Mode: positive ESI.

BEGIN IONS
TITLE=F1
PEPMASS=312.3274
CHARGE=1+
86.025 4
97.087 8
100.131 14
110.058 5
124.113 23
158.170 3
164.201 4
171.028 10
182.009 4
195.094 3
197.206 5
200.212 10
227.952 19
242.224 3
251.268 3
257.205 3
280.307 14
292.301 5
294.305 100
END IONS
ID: Best ion formula, uncertain: C20H42NO+. A better scan would help confirm this. Some main peaks are unassigned, so the spectrum may be mixed. RT = 519 s

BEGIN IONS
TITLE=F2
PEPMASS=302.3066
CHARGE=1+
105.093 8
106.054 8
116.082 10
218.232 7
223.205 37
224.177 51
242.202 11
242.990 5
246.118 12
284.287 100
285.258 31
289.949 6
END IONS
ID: The ion is C18H40NO2+. Some main peaks are unassigned, so the spectrum may be mixed. RT = 518 s

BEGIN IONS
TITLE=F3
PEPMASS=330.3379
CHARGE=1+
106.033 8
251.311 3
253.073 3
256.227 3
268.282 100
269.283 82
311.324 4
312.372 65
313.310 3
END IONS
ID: Best ion formula, uncertain: C20H44NO2+. A better scan would help confirm this. Some main peaks are unassigned, so the spectrum may be mixed. RT = 523 s

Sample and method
Organism: Homo sapiens
Acquired on: LTQ Orbitrap Velos
Preparation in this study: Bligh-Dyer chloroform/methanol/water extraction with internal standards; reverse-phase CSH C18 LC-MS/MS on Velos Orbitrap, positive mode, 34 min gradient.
Sample metadata: material: cells; time: 48 h; strain: HEK293T; treatment: viral protein S plasmid
Data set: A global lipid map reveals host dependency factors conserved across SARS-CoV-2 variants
